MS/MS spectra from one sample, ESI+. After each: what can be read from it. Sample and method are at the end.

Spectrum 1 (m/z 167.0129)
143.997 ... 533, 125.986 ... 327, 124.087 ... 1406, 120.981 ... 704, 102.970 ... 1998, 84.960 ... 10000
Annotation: Likely inorganic or metal-containing ion. RT = 255 s

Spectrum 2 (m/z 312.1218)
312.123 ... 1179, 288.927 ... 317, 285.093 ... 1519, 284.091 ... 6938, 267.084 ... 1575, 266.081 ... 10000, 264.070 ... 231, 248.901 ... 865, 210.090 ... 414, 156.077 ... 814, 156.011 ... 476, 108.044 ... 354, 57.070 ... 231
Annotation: Ion C18H18NO4+, likely [M+H]+ of C18H17NO4; structure open. This scan alone may not settle the call. RT = 261 s.
Fragment ions: 266.081 C16H12NO3+ (C2H6O lost); 284.091 C16H14NO4+ (C2H4 lost); 312.123 C18H18NO4+ (precursor)

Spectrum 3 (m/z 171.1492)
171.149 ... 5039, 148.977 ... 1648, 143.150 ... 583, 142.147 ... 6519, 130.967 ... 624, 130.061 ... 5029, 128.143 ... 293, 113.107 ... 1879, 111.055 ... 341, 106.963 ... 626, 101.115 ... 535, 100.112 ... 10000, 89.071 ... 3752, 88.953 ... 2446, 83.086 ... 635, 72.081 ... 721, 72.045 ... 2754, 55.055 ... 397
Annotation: Ion C9H19N2O+, likely [M+H]+ of C9H18N2O; structure open. RT = 261 s.
Fragment ions: 72.045 C3H6NO+ (C6H13N lost); 72.081 C4H10N+ (C5H9NO lost); 83.086 C6H11+ (C3H8N2O lost); 89.071 C3H9N2O+ (C6H10 lost); 100.112 C6H14N+ (C3H5NO lost); 113.107 C6H13N2+ (C3H6O lost); 171.149 C9H19N2O+ (precursor)
Structure candidates for C9H18N2O [M+H]+, most likely first: 2-amino-N-cyclohexylpropanamide, CC(N)C(=O)NC1CCCCC1 0.25; 1-Cyclohexyl-3-ethylurea, CCNC(=O)NC1CCCCC1 0.12; other 0.63

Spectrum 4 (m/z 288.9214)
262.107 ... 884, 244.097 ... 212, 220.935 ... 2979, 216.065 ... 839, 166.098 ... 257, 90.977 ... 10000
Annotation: Likely inorganic or metal-containing ion. RT = 252 s

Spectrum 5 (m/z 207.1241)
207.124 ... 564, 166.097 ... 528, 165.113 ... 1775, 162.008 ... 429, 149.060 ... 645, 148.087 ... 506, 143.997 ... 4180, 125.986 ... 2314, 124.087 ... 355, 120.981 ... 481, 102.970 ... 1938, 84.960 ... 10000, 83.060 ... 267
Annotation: Tentative composition C10H15N4O+. The call may need more than this one scan. Much of the strong signal is not assigned to this ion. RT = 261 s

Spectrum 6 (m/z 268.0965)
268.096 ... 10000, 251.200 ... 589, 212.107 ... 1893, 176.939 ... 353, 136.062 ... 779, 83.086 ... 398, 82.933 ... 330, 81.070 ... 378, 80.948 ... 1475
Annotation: Tentative composition C16H14NO3+. RT = 262 s

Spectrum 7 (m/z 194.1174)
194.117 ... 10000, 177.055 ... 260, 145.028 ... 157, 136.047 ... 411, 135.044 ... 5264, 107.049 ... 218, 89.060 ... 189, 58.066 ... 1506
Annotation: [M]+ of C11H16NO2; best candidate, uncertain: (4-carboxyphenyl)methyl-trimethylazanium, C[N+](C)(C)Cc1ccc(C(=O)O)cc1. RT = 255 s.
Fragment ions: 58.066 C3H8N+; 107.049 C7H7O+ (C4H9NO lost); 135.044 C8H7O2+ (C3H9N lost); 194.117 C11H16NO2+ (precursor)
Structure candidates for C11H16NO2 [M]+, most likely first: (4-carboxyphenyl)methyl-trimethylazanium, C[N+](C)(C)Cc1ccc(C(=O)O)cc1 0.57; (3-carboxyphenyl)methyl-trimethylazanium, C[N+](C)(C)Cc1cccc(C(=O)O)c1 0.06; other 0.37

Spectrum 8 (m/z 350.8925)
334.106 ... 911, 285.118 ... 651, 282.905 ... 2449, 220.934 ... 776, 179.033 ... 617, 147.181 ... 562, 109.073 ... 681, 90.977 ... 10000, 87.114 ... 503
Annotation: Likely inorganic or metal-containing ion. RT = 261 s

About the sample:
Organism: Mus musculus
Instrument: Q Exactive
Study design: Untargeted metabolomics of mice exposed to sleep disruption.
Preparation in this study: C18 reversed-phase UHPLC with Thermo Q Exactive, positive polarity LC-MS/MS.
Run details: method: C18 reversed-phase UHPLC, positive mode, Q Exactive; run type: standard; material: standard mix; strain: C57BL/6N
Study: ONR MouseStudy
